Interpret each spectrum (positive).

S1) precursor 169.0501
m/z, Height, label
111.008, 100, C5H3O3+
141.055, 49, C7H9O3+
126.031, 38, 
68.999, 13, C3HO2+
124.016, 6, 
98.035, 5, 
81.034, 5, C5H5O+
84.961, 5, 
112.011, 4, 
97.029, 3, 
109.030, 3, 
105.043, 3, 
-> Tentatively 2,6-Dimethoxyquinone, COC1=CC(=O)C=C(OC)C1=O (C8H8O4, [M+H]+). Class: Organooxygen compounds. (p = 0.60). Elutes at 107 s.
Possible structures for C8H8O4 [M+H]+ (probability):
- 2,6-Dimethoxyquinone, COC1=CC(=O)C=C(OC)C1=O: 0.60
- 2,5-Dimethoxy-1,4-benzoquinone, COC1=CC(=O)C(OC)=CC1=O: 0.14
- 4,5-dimethoxycyclohexa-3,5-diene-1,2-dione, COC1=CC(=O)C(=O)C=C1OC: 0.05
- 3,5-dimethoxycyclohexa-3,5-diene-1,2-dione, COC1=CC(=O)C(=O)C(OC)=C1: 0.04
- other: 0.17

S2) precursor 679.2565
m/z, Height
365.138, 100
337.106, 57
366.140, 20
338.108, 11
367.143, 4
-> Candidate ion formulas, none certain: C33H43O15+, score 0.26; C31H44NaO15+, score 0.10. Elutes at 111 s.

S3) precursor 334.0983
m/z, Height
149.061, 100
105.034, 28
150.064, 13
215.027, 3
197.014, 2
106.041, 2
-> Unknown. Elutes at 131 s.

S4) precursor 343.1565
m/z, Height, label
105.035, 100, C7H5O+
163.077, 81, C10H11O2+
181.051, 10, C9H9O4+
106.037, 8, 
164.080, 7, 
153.057, 6, C8H9O3+
185.082, 4, 
-> Tentatively Di(propylene glycol) dibenzoate, CC(COCC(C)OC(=O)c1ccccc1)OC(=O)c1ccccc1 (C20H22O5, [M+H]+). Class: Benzene and substituted derivatives. (p = 0.60). Elutes at 145 s.
Possible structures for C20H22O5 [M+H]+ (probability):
- Di(propylene glycol) dibenzoate, CC(COCC(C)OC(=O)c1ccccc1)OC(=O)c1ccccc1: 0.60
- 2-(2-benzoyloxypropoxy)propyl benzoate, CC(COC(=O)c1ccccc1)OCC(C)OC(=O)c1ccccc1: 0.11
- 3-(3-benzoyloxypropoxy)propyl benzoate, O=C(OCCCOCCCOC(=O)c1ccccc1)c1ccccc1: 0.10
- 2-(1-benzoyloxypropan-2-yloxy)propyl benzoate, CC(COC(=O)c1ccccc1)OC(C)COC(=O)c1ccccc1: 0.09
- other: 0.10

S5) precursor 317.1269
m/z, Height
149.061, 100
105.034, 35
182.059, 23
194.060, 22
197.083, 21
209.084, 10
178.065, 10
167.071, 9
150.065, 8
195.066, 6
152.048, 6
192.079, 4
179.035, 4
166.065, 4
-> [M+H]+ of C18H18O5, probably Diethylene glycol dibenzoate, O=C(OCCOCCOC(=O)c1ccccc1)c1ccccc1. The selected precursor is its M+2 isotope peak. (p = 0.72). Elutes at 150 s.

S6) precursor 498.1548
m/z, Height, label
185.083, 100, C9H13O4+
153.055, 17, C8H9O3+
186.087, 11, 
227.095, 11, C8H19O5S+
268.075, 10, 
197.081, 10, 
317.088, 8, 
133.047, 8, 
209.084, 8, C8H17O4S+
281.110, 6, 
170.056, 6, 
194.058, 5, 
167.070, 5, 
403.093, 5, 
-> Ion formula probably C19H29N3NaO9S+. Another ion of the same compound would help confirm this. (p = 0.86). Elutes at 152 s.

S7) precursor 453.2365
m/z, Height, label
453.237, 100, precursor
435.225, 51, C19H32N4NaO6+
436.231, 16, 
451.216, 4, 
181.049, 2, 
409.179, 2, 
149.057, 1, 
233.070, 1, 
-> C19H34N4NaO7+; most likely C19H34N4O7 as [M+Na]+. No structure assigned. Another ion of the same compound would help confirm this. (p = 0.77). Elutes at 172 s.

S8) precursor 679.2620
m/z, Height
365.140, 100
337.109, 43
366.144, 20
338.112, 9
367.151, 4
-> Candidate ion formulas, none certain: C33H43O15+, score 0.44. Elutes at 175 s.

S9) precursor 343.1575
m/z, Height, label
163.077, 100, C10H11O2+
105.035, 84, C7H5O+
181.050, 18, C9H9O4+
106.040, 7, 
164.081, 7, 
341.196, 7, 
231.055, 6, 
171.068, 5, 
233.055, 4, 
149.062, 3, 
215.063, 3, 
-> Tentatively Di(propylene glycol) dibenzoate, CC(COCC(C)OC(=O)c1ccccc1)OC(=O)c1ccccc1 (C20H22O5, [M+H]+). Class: Benzene and substituted derivatives. (p = 0.60). Elutes at 177 s.
Possible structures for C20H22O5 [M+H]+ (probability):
- Di(propylene glycol) dibenzoate, CC(COCC(C)OC(=O)c1ccccc1)OC(=O)c1ccccc1: 0.60
- 2-(2-benzoyloxypropoxy)propyl benzoate, CC(COC(=O)c1ccccc1)OCC(C)OC(=O)c1ccccc1: 0.11
- 3-(3-benzoyloxypropoxy)propyl benzoate, O=C(OCCCOCCCOC(=O)c1ccccc1)c1ccccc1: 0.10
- 2-(1-benzoyloxypropan-2-yloxy)propyl benzoate, CC(COC(=O)c1ccccc1)OC(C)COC(=O)c1ccccc1: 0.09
- other: 0.10

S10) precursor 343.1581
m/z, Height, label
105.035, 100, C7H5O+
163.077, 88, C10H11O2+
181.051, 24, C9H9O4+
106.039, 14, 
164.081, 6, 
341.190, 6, 
285.066, 5, 
233.073, 5, 
137.099, 4, 
175.083, 4, 
-> Tentatively Di(propylene glycol) dibenzoate, CC(COCC(C)OC(=O)c1ccccc1)OC(=O)c1ccccc1 (C20H22O5, [M+H]+). Class: Benzene and substituted derivatives. (p = 0.59). Elutes at 185 s.
Possible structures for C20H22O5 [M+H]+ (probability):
- Di(propylene glycol) dibenzoate, CC(COCC(C)OC(=O)c1ccccc1)OC(=O)c1ccccc1: 0.59
- 2-(2-benzoyloxypropoxy)propyl benzoate, CC(COC(=O)c1ccccc1)OCC(C)OC(=O)c1ccccc1: 0.11
- 3-(3-benzoyloxypropoxy)propyl benzoate, O=C(OCCCOCCCOC(=O)c1ccccc1)c1ccccc1: 0.10
- 2-(1-benzoyloxypropan-2-yloxy)propyl benzoate, CC(COC(=O)c1ccccc1)OC(C)COC(=O)c1ccccc1: 0.09
- other: 0.11

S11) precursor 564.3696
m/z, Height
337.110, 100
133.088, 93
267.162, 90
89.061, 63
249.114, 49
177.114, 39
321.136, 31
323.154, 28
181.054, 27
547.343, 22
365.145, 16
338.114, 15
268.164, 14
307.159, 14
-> Neutral losses: NH3 to 547.343. By mass alone: 89.061 C4H9O2+. Elutes at 201 s.

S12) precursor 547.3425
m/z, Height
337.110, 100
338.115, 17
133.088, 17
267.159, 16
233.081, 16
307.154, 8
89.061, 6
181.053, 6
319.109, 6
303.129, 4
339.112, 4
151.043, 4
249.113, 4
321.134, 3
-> By mass alone: 89.061 C4H9O2+. Candidate ion formulas, none certain: C27H51N2O7S+, score 0.12. Elutes at 201 s.

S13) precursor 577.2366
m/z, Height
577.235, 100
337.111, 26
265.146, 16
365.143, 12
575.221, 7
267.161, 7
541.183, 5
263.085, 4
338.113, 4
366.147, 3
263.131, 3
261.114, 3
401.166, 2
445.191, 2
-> Candidate ion formulas, none certain: C27H37N4O8S+, score 0.26. Elutes at 209 s.

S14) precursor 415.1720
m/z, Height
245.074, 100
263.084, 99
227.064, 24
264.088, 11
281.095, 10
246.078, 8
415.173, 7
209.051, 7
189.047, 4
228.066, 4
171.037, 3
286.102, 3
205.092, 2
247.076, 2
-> Candidate ion formulas, none certain: C22H27N2O4S+, score 0.08. Elutes at 212 s.

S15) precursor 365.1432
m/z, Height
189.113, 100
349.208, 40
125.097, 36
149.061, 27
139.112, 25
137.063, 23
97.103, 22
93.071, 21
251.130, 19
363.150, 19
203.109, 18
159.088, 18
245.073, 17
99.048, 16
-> Neutral losses: C6H8O6 to 189.113. By mass alone: 97.103 C7H13+, 93.071 C7H9+. Elutes at 216 s.

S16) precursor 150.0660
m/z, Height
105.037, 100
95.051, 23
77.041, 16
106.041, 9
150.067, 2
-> C7H8N3O+; most likely C7H7N3O as [M+H]+. No structure assigned. Much of the strong signal is not assigned to this ion. Elutes at 220 s.

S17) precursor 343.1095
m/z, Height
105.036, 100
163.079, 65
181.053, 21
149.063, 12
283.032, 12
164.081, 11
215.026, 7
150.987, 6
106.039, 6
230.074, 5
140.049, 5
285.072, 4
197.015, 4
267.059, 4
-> Candidate ion formulas, none certain: C10H23N4O5S2+, score 0.27. Elutes at 227 s.

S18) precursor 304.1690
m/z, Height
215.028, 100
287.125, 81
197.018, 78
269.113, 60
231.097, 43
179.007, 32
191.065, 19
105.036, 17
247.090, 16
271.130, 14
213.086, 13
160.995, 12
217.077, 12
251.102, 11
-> Not annotated. Elutes at 281 s.

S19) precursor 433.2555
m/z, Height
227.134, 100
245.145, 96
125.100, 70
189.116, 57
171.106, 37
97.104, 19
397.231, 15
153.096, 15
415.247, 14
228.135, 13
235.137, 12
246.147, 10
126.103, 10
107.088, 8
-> Neutral losses: H2O to 415.247, 2 H2O to 397.231. By mass alone: 107.088 C8H11+. Elutes at 288 s.

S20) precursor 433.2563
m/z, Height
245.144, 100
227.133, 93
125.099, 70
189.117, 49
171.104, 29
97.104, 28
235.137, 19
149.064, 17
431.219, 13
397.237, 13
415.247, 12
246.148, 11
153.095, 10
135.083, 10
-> Neutral losses: H2O to 415.247, 2 H2O to 397.237. Elutes at 289 s.

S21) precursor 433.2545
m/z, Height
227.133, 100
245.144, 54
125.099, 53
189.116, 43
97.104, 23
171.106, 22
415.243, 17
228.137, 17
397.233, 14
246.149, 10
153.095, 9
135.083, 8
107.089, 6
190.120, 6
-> Neutral losses: H2O to 415.243, 2 H2O to 397.233. Elutes at 292 s.

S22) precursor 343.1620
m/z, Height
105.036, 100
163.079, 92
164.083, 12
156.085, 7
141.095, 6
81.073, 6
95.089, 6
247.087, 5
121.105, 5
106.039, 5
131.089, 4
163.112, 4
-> Ion formula probably C20H24ClN2O+. This scan alone may not settle the call. Much of the strong signal is not assigned to this ion. Elutes at 295 s.

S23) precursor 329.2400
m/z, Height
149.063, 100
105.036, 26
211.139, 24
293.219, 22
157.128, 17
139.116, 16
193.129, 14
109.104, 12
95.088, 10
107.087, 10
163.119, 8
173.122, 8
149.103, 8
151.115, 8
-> Neutral losses: 2 H2O to 293.219. By mass alone: 107.087 C8H11+. Elutes at 299 s.

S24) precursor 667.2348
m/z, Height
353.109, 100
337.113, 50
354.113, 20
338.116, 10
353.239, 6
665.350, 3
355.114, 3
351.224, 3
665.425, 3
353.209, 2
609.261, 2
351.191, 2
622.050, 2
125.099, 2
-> Candidate ion formulas, none certain: C30H39N2O15+, score 0.08. Elutes at 310 s.

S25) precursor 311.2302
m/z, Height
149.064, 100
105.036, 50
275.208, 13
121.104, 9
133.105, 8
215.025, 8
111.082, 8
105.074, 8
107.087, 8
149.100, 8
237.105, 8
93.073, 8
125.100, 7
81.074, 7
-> Neutral losses: 2 H2O to 275.208. By mass alone: 111.082 C7H11O+, 107.087 C8H11+. Elutes at 310 s.

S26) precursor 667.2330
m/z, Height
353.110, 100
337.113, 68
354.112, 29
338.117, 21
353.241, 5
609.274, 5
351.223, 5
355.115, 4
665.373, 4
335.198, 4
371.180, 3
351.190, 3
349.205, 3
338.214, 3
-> Candidate ion formulas, none certain: C25H39N4O17+, score 0.12. Elutes at 311 s.

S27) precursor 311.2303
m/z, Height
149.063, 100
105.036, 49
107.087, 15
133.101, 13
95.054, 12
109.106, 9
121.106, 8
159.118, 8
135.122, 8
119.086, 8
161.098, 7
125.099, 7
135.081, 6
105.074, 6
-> Ion formula probably C17H31N2O3+. Another ion of the same compound would help confirm this. Much of the strong signal is not assigned to this ion. Elutes at 330 s.

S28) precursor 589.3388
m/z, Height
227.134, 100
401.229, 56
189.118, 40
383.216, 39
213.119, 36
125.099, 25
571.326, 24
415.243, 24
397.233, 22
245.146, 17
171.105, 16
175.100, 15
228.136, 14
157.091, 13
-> Neutral losses: H2O to 571.326. Elutes at 339 s.

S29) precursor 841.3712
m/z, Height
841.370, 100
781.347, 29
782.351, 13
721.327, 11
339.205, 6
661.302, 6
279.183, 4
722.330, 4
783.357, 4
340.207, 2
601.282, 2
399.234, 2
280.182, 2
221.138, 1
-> Neutral losses: C2H4O2 to 781.347, C6H12O6 to 661.302. Elutes at 340 s.

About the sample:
Source: Homo sapiens
Instrument: maXis
Preparation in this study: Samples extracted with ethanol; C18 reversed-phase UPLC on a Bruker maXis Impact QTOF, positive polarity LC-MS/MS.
Method: C18 RP-UPLC maXis Impact positive mode
Clinical group: healthy late preterm infant
Material: skin swab
Keywords: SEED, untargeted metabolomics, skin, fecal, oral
